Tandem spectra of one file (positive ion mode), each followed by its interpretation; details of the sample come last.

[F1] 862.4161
391.2347 = 7%
409.2451 = 7% = C19H37O9+
419.2293 = 7% = C20H35O9+
427.2558 = 10% = C19H39O10+
436.2559 = 5% = C20H38NO9+
549.3042 = 12% = C30H45O9+
567.3143 = 4%
577.2991 = 15% = C31H45O10+
585.3255 = 9% = C30H49O11+
595.3101 = 5% = C31H47O11+
613.3203 = 6%
646.2791 = 16% = C40H40NO7+
782.4064 = 8% = C50H56NO7+ (CH4O4 lost)
800.4158 = 26% = C50H58NO8+ (CH2O3 lost)
801.4203 = 6%
808.3843 = 7% = C51H54NO8+ (3 H2O lost)
816.4096 = 6% = C50H58NO9+ (CH2O2 lost)
826.3943 = 14% = C51H56NO9+ (2 H2O lost)
834.4211 = 8% = C50H60NO10+ (CO lost)
844.4055 = 74% = C51H58NO10+ (H2O lost)
845.4086 = 19%
862.4162 = 100% = C51H60NO11+ (precursor)
ID: Tentative composition C51H60NO11+. Retention time: 266 s.

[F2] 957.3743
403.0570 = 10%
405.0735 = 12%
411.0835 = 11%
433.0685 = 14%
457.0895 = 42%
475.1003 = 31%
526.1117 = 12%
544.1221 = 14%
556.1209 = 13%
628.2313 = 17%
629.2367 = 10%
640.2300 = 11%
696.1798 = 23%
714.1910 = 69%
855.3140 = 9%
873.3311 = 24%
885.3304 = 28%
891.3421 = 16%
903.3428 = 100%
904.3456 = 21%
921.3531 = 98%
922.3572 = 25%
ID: Losses from the precursor: 2 H2O to 921.3531, 3 H2O to 903.3428. Formula: undetermined. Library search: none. Retention time: 293 s.

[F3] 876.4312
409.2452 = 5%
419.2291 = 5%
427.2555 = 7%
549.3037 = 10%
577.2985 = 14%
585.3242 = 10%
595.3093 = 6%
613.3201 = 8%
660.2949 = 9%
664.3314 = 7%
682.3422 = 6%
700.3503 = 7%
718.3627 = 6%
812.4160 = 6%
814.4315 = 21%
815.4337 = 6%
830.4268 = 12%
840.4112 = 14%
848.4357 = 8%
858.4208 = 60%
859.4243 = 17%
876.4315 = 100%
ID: Losses from the precursor: H2O to 858.4208, CO to 848.4357, 2 H2O to 840.4112, CH2O2 to 830.4268. Formula: undetermined. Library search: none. Retention time: 239 s.

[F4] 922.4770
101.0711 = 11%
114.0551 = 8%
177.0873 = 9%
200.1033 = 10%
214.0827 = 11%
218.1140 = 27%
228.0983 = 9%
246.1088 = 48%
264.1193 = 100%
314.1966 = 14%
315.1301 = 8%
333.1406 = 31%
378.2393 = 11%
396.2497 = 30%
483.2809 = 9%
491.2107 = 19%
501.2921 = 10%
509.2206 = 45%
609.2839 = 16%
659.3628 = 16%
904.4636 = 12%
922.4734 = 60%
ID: Fragments with one fitting formula: 114.0551 C5H8NO2+, 101.0711 C4H9N2O+. Formula: undetermined. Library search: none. Retention time: 278 s.

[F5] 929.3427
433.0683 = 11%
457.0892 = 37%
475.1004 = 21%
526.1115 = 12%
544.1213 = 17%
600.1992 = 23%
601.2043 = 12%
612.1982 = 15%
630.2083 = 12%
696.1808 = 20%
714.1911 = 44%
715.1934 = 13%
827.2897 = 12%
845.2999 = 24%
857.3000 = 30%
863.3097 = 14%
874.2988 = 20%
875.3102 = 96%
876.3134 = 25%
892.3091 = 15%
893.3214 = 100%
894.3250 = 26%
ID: Losses from the precursor: 2 H2O to 893.3214, 3 H2O to 875.3102. Formula: undetermined. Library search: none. Retention time: 237 s.

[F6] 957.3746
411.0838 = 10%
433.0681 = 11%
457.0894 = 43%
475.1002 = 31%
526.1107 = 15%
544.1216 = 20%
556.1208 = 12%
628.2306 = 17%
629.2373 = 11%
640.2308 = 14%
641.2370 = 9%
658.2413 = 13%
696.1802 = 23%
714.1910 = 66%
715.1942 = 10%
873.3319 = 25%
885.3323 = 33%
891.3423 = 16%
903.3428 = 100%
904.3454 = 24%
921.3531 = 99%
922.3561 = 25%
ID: Losses from the precursor: 2 H2O to 921.3531, 3 H2O to 903.3428. Formula: undetermined. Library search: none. Retention time: 282 s.

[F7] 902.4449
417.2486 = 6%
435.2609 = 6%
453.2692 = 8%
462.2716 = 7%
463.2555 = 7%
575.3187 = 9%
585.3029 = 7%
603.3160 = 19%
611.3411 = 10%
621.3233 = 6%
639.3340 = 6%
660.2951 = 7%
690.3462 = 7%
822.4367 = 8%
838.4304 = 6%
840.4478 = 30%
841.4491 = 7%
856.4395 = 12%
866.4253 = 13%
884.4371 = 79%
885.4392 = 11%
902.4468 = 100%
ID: Losses from the precursor: H2O to 884.4371, 2 H2O to 866.4253, CH2O2 to 856.4395. Formula: undetermined. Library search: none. Retention time: 284 s.

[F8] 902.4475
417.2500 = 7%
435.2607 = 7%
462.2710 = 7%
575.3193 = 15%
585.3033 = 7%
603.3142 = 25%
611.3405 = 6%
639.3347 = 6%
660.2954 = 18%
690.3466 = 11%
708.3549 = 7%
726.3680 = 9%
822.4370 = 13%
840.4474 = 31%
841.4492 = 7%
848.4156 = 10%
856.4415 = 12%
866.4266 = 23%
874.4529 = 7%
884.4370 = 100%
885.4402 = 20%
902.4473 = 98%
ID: Losses from the precursor: H2O to 884.4370, 2 H2O to 866.4266, CH2O2 to 856.4415. Formula: undetermined. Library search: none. Retention time: 282 s.

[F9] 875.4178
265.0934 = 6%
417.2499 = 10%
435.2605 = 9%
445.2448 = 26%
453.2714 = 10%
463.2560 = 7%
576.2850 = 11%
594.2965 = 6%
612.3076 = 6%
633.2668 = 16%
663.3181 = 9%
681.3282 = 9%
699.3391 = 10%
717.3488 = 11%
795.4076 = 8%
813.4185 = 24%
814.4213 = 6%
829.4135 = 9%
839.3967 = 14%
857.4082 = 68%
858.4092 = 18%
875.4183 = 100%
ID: Losses from the precursor: H2O to 857.4082, 2 H2O to 839.3967, CH2O2 to 829.4135. Formula: undetermined. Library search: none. Retention time: 290 s.

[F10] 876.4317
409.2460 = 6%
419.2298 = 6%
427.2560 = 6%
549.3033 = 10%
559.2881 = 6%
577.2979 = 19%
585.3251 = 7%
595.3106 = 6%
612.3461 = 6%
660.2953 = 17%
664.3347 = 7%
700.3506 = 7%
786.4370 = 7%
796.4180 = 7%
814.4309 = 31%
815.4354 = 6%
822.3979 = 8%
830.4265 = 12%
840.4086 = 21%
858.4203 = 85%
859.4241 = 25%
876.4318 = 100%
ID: Losses from the precursor: H2O to 858.4203, 2 H2O to 840.4086, CH2O2 to 830.4265. Formula: undetermined. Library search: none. Retention time: 255 s.

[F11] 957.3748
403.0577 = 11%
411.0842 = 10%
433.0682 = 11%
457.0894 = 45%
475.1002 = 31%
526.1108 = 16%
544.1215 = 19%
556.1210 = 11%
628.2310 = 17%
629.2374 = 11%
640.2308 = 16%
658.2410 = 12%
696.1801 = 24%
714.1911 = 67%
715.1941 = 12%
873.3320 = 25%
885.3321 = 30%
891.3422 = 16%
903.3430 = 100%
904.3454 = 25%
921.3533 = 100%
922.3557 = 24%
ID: Losses from the precursor: 2 H2O to 921.3533, 3 H2O to 903.3430. Formula: undetermined. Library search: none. Retention time: 277 s.

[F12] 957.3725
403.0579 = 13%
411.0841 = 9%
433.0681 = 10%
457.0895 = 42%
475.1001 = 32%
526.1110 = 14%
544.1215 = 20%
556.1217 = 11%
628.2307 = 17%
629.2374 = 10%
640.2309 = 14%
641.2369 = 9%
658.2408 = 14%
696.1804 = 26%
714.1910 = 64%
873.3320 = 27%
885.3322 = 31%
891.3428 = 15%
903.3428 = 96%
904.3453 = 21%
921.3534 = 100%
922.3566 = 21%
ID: Losses from the precursor: 2 H2O to 921.3534, 3 H2O to 903.3428. Formula: undetermined. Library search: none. Retention time: 278 s.

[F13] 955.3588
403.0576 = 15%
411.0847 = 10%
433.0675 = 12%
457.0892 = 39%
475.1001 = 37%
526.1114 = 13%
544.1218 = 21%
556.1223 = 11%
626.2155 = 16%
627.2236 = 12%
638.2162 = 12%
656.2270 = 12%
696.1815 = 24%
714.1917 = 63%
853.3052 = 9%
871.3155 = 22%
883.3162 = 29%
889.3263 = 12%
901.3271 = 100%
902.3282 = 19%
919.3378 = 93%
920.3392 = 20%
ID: Losses from the precursor: 2 H2O to 919.3378, 3 H2O to 901.3271. Formula: undetermined. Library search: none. Retention time: 261 s.

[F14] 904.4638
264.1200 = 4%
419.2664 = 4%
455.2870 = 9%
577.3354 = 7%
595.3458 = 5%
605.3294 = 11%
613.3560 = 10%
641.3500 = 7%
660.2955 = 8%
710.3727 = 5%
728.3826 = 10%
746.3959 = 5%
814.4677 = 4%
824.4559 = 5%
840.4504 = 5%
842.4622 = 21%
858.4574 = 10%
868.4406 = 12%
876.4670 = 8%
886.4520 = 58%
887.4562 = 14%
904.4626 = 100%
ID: Losses from the precursor: H2O to 886.4520, CO to 876.4670, 2 H2O to 868.4406, CH2O2 to 858.4574. Formula: undetermined. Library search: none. Retention time: 290 s.

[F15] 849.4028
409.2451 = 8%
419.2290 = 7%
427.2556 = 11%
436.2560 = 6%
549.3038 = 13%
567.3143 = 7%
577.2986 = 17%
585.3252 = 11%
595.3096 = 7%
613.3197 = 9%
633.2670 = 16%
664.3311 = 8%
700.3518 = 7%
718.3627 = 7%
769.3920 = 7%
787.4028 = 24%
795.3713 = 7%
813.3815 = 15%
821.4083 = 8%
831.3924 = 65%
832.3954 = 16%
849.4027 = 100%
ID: Losses from the precursor: H2O to 831.3924, CO to 821.4083, 2 H2O to 813.3815, 3 H2O to 795.3713. Formula: undetermined. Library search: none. Retention time: 269 s.

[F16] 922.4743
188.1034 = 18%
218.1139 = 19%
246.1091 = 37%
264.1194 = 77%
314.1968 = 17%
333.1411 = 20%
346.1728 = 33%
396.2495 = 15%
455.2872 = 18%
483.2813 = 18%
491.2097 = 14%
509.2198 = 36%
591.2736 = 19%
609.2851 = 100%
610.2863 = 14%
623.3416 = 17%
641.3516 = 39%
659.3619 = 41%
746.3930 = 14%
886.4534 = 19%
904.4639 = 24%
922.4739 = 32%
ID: Losses from the precursor: H2O to 904.4639, 2 H2O to 886.4534. Formula: undetermined. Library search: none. Retention time: 286 s.

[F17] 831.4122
391.2347 = 18%
409.2446 = 38%
419.2285 = 13%
427.2557 = 54%
437.2397 = 18%
455.2510 = 41%
549.3029 = 13%
577.2980 = 24%
585.3239 = 21%
613.3203 = 15%
636.3338 = 12%
654.3483 = 25%
664.3322 = 28%
672.3571 = 22%
682.3416 = 100%
683.3425 = 21%
700.3504 = 51% = C30H50N7O12+ (C5H9NO3 lost)
701.3554 = 12%
795.3882 = 40% = C35H55N8O13+ (2 H2O lost)
813.4008 = 94% = C35H57N8O14+ (H2O lost)
814.4019 = 22%
831.4128 = 65% = C35H59N8O15+ (precursor)
ID: Tentative composition C35H59N8O15+. Retention time: 246 s.

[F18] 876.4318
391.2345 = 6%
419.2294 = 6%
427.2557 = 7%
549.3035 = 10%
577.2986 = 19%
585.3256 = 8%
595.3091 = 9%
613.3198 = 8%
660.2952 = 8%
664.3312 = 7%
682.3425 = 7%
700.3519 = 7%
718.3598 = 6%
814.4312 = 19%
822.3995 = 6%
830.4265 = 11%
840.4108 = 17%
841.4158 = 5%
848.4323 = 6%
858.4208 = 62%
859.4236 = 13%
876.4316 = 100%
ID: Losses from the precursor: H2O to 858.4208, 2 H2O to 840.4108, CH2O2 to 830.4265. Formula: undetermined. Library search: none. Retention time: 250 s.

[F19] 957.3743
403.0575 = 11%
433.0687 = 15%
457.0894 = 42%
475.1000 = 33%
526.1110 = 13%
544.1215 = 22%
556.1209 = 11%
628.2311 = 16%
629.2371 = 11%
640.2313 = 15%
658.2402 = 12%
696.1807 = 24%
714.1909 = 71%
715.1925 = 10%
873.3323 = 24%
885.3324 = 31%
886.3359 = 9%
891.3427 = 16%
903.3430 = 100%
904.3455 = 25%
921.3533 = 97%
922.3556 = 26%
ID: Losses from the precursor: 2 H2O to 921.3533, 3 H2O to 903.3430. Formula: undetermined. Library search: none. Retention time: 288 s.

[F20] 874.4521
437.2756 = 6% = C21H41O9+
445.2439 = 5% = C22H37O9+
447.2605 = 6% = C22H39O9+
455.2854 = 13% = C21H43O10+
577.3344 = 9% = C42H43NO+•
590.3387 = 6%
605.3281 = 11% = C40H45O5+
613.3583 = 7%
630.2832 = 11%
664.3680 = 6%
692.3606 = 9% = C43H50NO7+ (C10H14O3 lost)
794.4434 = 10% = C52H60NO6+ (CH4O4 lost)
811.4748 = 6%
812.4523 = 20% = C52H62NO7+ (CH2O3 lost)
820.4227 = 6% = C53H58NO7+ (3 H2O lost)
829.4155 = 6%
838.4303 = 17% = C53H60NO8+ (2 H2O lost)
839.4141 = 8% = C53H59O9+ (H2O + NH3 lost)
855.4625 = 11%
856.4427 = 67% = C53H62NO9+ (H2O lost)
857.4087 = 17%
874.4525 = 100% = C53H64NO10+ (precursor)
ID: Tentative composition C53H64NO10+. Retention time: 292 s.
Structure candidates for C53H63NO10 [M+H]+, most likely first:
CCCC1(O)C2CCC(=O)C(Cc3cccc(c3)CC(O)C=C3CC(c4cc(CO)cc(NCC(C)O)c4)C#CC4CC(=O)Oc5c4cc(c(O)c5C4CCCCC4)CC1OC3=O)C2: 0.19
CCCC1(O)C2CCC(=O)C(Cc3cccc(c3)C3(CCCC3)C(O)C=C3CC(c4cc(CO)cc(NCC(C)O)c4)C#CC4CC(=O)Oc5c4cc(c(O)c5CC)CC1OC3=O)C2: 0.13
something else: 0.68

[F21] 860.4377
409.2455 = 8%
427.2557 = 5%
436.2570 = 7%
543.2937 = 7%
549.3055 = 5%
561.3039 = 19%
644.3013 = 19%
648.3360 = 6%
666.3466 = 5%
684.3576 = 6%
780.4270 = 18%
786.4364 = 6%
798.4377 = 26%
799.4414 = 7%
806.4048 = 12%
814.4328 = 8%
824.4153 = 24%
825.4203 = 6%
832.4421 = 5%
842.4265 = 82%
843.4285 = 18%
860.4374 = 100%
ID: Losses from the precursor: H2O to 842.4265, 2 H2O to 824.4153, 3 H2O to 806.4048. Formula: undetermined. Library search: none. Retention time: 251 s.

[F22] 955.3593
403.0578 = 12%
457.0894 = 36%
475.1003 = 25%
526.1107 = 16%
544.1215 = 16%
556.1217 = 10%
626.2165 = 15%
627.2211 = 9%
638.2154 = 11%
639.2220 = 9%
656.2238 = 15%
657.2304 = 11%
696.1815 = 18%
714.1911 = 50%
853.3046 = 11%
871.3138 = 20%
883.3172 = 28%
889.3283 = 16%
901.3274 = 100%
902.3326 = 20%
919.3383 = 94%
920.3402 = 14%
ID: Losses from the precursor: 2 H2O to 919.3383, 3 H2O to 901.3274. Formula: undetermined. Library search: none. Retention time: 266 s.

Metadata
Organism: Pseudomonas sp. GV021
Acquired on: Q Exactive
Strain: Pseudomonas sp. GV021
Extract: methanol-water (1:1)
Method: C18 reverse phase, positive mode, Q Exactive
Medium: R2A
Material: culture supernatant
Project: Populus trees 153 microbial isolates
